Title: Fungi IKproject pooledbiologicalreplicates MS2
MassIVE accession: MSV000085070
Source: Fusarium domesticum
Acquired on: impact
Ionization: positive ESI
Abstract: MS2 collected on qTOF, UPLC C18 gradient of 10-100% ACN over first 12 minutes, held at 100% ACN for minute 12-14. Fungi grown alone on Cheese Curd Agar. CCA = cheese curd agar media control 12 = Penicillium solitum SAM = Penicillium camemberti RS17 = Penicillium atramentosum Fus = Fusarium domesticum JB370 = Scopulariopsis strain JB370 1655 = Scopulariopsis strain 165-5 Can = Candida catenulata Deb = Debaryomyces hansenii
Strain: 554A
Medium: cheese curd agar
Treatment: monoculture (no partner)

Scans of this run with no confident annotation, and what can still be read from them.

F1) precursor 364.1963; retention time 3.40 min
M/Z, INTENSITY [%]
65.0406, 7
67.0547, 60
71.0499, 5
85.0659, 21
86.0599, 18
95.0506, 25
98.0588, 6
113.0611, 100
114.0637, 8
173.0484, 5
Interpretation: Ion formula probably C16H30NO8+.

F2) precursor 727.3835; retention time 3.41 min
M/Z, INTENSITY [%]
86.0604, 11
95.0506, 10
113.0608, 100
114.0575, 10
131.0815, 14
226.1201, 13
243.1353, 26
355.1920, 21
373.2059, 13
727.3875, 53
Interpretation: [M+H]+ of C33H54N6O12; best candidate, uncertain: desferricoprogen B, CC(=CC(=O)N(O)CCCC(N)C(=O)OCCC(C)=CC(=O)N(O)CCCC1N=C(O)C(CCCN(O)C(=O)C=C(C)CCO)N=C1O)CCO.
Chance of each structure for C33H54N6O12 [M+H]+: desferricoprogen B, CC(=CC(=O)N(O)CCCC(N)C(=O)OCCC(C)=CC(=O)N(O)CCCC1N=C(O)C(CCCN(O)C(=O)C=C(C)CCO)N=C1O)CCO, p=0.51; CC1=CC(=O)N(O)CCCC(N)C(=O)OCCC(C)=CC(=O)N(O)CCCC(N)C(=O)OCCC(C)=CC(=O)N(O)CCCC(N)C(=O)OCC1, p=0.19; something else, p=0.30

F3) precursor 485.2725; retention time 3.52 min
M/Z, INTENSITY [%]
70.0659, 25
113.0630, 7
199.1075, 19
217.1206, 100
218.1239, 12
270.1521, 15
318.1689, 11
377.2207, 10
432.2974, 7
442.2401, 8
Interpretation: Ion formula probably C21H37N6O7+. The call may need more than this one scan.

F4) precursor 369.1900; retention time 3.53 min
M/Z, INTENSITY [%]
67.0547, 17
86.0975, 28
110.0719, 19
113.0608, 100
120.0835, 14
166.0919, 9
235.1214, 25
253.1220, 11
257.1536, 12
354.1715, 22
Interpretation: Small ions: 113.0608 C6H9O2+, 86.0975 C5H12N+, 67.0547 C5H7+. Commonly read as 86.0975 (leucine or isoleucine immonium), though other structures fit.

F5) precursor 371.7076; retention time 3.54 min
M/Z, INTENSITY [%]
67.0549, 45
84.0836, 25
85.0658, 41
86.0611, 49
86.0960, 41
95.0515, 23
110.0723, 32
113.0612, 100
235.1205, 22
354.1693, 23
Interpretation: Small ions: 113.0612 C6H9O2+, 86.0611 C4H8NO+, 67.0549 C5H7+.

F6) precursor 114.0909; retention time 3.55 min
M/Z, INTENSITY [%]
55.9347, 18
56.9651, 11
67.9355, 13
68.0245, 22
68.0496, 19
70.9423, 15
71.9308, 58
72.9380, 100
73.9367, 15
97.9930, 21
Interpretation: Ion formula probably C6H12NO+. Much of the strong signal is not assigned to this ion.

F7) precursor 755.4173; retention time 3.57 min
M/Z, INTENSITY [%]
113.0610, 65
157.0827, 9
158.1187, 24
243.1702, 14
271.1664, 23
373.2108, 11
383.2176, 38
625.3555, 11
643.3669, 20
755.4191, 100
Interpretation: [M+H]+ of C35H58N6O12; best candidate, uncertain: CC(=CC(=O)N(O)CCCC1N=C(O)C(CCCN(O)C(=O)C=C(C)CCOC(=O)C(CCCN(O)C(=O)C=C(C)CCO)N(C)C)N=C1O)CCO.
Chance of each structure for C35H58N6O12 [M+H]+: CC(=CC(=O)N(O)CCCC1N=C(O)C(CCCN(O)C(=O)C=C(C)CCOC(=O)C(CCCN(O)C(=O)C=C(C)CCO)N(C)C)N=C1O)CCO, p=0.63; something else, p=0.37

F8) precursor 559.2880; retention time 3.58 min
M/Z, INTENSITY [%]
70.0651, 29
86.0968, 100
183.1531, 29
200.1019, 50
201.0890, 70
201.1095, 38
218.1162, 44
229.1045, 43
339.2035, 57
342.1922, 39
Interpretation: C24H43N6O7S+; most likely C24H42N6O7S as [M+H]+. No structure assigned. Likely class: Polypeptides. This scan alone may not settle the call.
Chance of each structure for C24H42N6O7S [M+H]+: CCC(C)C(NC(=O)C1CCCN1C(=O)C(N)CCSC)C(=O)NC(CCC(N)=O)C(=O)NC(C)C(=O)O, p=0.26; CSCCC(N)C(=O)N1CCCC1C(=O)NC(CC(C)C)C(=O)NC(CCC(N)=O)C(=O)NC(C)C(=O)O (in silico), p=0.04; something else, p=0.70

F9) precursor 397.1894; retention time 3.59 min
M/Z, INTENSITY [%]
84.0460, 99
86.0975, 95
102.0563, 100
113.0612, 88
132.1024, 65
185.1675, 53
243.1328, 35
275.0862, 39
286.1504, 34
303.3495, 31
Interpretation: Small ions: 113.0612 C6H9O2+, 102.0563 C4H8NO2+, 86.0975 C5H12N+. Commonly read as 86.0975 (leucine or isoleucine immonium), though other structures fit.

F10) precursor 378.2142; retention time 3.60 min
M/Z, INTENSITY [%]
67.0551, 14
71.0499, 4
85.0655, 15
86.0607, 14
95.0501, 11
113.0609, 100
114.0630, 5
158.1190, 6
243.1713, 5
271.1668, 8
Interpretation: Small ions: 113.0609 C6H9O2+, 86.0607 C4H8NO+, 67.0551 C5H7+.

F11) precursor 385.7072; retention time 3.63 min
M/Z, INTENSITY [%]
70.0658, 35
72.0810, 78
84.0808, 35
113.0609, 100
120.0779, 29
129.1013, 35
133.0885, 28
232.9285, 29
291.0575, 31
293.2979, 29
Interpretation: Small ions: 113.0609 C6H9O2+, 72.0810 C4H10N+, 70.0658 C4H8N+. Commonly read as 70.0658 (proline immonium), though other structures fit.

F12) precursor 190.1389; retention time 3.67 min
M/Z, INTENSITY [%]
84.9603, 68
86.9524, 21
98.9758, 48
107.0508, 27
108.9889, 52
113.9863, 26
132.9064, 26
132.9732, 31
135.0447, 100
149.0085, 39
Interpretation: No confident match or formula.

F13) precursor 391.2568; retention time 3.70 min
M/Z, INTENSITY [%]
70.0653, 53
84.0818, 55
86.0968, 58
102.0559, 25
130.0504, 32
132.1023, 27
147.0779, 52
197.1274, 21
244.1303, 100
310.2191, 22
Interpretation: Small ions: 86.0968 C5H12N+, 84.0818 C5H10N+, 70.0653 C4H8N+. Commonly read as 86.0968 (leucine or isoleucine immonium), 84.0818 (lysine or pipecolate immonium), 70.0653 (proline immonium), though other structures fit.

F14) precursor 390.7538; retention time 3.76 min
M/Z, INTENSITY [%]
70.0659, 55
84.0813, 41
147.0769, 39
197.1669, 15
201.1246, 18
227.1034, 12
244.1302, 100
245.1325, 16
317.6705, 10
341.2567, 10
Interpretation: Small ions: 84.0813 C5H10N+, 70.0659 C4H8N+. Commonly read as 84.0813 (lysine or pipecolate immonium), 70.0659 (proline immonium), though other structures fit.

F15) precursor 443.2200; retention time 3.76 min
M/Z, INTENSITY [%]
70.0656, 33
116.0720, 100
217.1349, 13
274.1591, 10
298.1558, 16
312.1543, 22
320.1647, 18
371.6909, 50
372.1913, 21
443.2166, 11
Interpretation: Small ions: 116.0720 C5H10NO2+, 70.0656 C4H8N+. Commonly read as 70.0656 (proline immonium), though other structures fit.

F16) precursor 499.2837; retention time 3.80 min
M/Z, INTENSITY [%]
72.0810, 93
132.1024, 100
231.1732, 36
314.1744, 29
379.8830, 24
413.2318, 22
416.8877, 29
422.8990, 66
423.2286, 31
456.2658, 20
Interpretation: Small ions: 72.0810 C4H10N+.

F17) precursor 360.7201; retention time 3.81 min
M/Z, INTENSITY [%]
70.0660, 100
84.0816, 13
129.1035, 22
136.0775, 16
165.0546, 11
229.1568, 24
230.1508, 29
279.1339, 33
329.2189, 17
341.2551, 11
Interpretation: Small ions: 129.1035 C6H13N2O+, 84.0816 C5H10N+, 70.0660 C4H8N+. Commonly read as 70.0660 (proline immonium), though other structures fit.

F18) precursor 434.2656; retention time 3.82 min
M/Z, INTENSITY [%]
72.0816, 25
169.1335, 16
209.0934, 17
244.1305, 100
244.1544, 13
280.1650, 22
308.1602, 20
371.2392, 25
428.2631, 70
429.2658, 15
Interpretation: Small ions: 72.0816 C4H10N+.

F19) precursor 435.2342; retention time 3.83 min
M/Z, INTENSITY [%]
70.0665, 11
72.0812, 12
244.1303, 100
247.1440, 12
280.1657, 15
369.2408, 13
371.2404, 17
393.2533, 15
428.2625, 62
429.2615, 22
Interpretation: Small ions: 72.0812 C4H10N+, 70.0665 C4H8N+.

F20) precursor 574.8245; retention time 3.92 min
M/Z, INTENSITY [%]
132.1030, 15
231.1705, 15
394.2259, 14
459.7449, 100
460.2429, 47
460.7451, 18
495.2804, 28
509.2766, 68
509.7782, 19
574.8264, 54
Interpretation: Small ions: 132.1030 C6H14NO2+.

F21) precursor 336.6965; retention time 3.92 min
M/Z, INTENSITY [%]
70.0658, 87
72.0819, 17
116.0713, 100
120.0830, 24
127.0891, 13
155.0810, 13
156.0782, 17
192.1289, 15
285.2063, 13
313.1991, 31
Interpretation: Small ions: 116.0713 C5H10NO2+, 72.0819 C4H10N+, 70.0658 C4H8N+. Commonly read as 70.0658 (proline immonium), though other structures fit.

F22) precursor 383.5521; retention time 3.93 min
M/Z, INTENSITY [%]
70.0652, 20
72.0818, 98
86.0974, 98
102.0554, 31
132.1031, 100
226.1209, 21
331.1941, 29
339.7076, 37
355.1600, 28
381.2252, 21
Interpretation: Small ions: 132.1031 C6H14NO2+, 86.0974 C5H12N+, 72.0818 C4H10N+. Commonly read as 86.0974 (leucine or isoleucine immonium), though other structures fit.

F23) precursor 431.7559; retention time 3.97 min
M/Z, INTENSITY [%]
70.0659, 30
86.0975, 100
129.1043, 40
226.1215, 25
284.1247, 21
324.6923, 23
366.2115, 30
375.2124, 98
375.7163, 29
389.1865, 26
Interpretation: Small ions: 86.0975 C5H12N+, 70.0659 C4H8N+. Commonly read as 86.0975 (leucine or isoleucine immonium), 70.0659 (proline immonium), though other structures fit.

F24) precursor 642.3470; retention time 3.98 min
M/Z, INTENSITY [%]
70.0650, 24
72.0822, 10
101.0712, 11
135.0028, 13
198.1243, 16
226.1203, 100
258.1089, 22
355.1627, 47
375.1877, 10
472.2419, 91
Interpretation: C28H48N7O10+; most likely C28H47N7O10 as [M+H]+. No structure assigned. This scan alone may not settle the call.

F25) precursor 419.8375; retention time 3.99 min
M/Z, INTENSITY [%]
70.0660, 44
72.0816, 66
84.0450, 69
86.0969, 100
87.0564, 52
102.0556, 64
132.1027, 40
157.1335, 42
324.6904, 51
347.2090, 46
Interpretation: Small ions: 86.0969 C5H12N+, 84.0450 C4H6NO+, 72.0816 C4H10N+. Commonly read as 86.0969 (leucine or isoleucine immonium), 84.0450 (glutamate or glutamine fragment), though other structures fit.

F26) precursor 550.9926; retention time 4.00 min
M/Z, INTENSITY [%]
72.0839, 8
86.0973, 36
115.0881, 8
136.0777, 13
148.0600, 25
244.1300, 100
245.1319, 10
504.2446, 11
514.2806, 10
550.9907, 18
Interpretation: Small ions: 115.0881 C5H11N2O+, 86.0973 C5H12N+. Commonly read as 86.0973 (leucine or isoleucine immonium), though other structures fit.

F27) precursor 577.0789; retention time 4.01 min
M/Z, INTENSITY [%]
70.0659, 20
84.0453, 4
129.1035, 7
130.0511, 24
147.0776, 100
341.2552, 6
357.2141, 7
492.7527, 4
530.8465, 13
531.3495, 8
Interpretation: Candidate ion formulas, none certain: C21H25N2O13S2+ 0.18. Small ions: 130.0511 C5H8NO3+, 129.1035 C6H13N2O+, 70.0659 C4H8N+. Commonly read as 70.0659 (proline immonium), though other structures fit.

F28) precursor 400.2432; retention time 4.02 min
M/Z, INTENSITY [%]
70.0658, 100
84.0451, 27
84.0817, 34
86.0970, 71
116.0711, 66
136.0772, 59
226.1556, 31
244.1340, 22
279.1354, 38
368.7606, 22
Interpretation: Small ions: 116.0711 C5H10NO2+, 86.0970 C5H12N+, 70.0658 C4H8N+. Commonly read as 86.0970 (leucine or isoleucine immonium), 70.0658 (proline immonium), though other structures fit.

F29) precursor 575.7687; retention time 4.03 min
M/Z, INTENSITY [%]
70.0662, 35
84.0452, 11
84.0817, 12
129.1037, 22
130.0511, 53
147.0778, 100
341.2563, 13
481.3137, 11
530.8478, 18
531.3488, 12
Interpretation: Small ions: 129.1037 C6H13N2O+, 84.0817 C5H10N+, 70.0662 C4H8N+. Commonly read as 70.0662 (proline immonium), though other structures fit.

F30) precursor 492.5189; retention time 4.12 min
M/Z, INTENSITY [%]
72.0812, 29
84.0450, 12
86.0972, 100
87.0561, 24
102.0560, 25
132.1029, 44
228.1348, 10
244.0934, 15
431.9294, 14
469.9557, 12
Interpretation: Small ions: 102.0560 C4H8NO2+, 86.0972 C5H12N+, 72.0812 C4H10N+. Commonly read as 86.0972 (leucine or isoleucine immonium), though other structures fit.

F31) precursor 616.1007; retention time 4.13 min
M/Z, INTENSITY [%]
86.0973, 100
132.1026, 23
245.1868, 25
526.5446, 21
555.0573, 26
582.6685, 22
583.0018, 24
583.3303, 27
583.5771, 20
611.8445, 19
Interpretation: Small ions: 86.0973 C5H12N+. Commonly read as 86.0973 (leucine or isoleucine immonium), though other structures fit.

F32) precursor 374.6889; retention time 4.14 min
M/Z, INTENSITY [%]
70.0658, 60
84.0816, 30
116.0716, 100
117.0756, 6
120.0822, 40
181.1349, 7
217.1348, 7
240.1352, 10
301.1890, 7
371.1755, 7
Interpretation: Small ions: 120.0822 C8H10N+, 116.0716 C5H10NO2+, 70.0658 C4H8N+. Commonly read as 120.0822 (phenylalanine immonium), 70.0658 (proline immonium), though other structures fit.

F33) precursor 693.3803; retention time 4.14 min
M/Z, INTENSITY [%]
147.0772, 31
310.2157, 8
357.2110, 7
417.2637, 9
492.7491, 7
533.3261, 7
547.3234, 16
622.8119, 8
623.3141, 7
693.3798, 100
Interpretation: Neutral losses: C6H10O4 to 547.3234.

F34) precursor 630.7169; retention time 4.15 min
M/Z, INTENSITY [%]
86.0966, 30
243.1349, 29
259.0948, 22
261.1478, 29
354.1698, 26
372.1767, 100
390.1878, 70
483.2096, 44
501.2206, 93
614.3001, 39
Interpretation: Small ions: 86.0966 C5H12N+. Commonly read as 86.0966 (leucine or isoleucine immonium), though other structures fit.
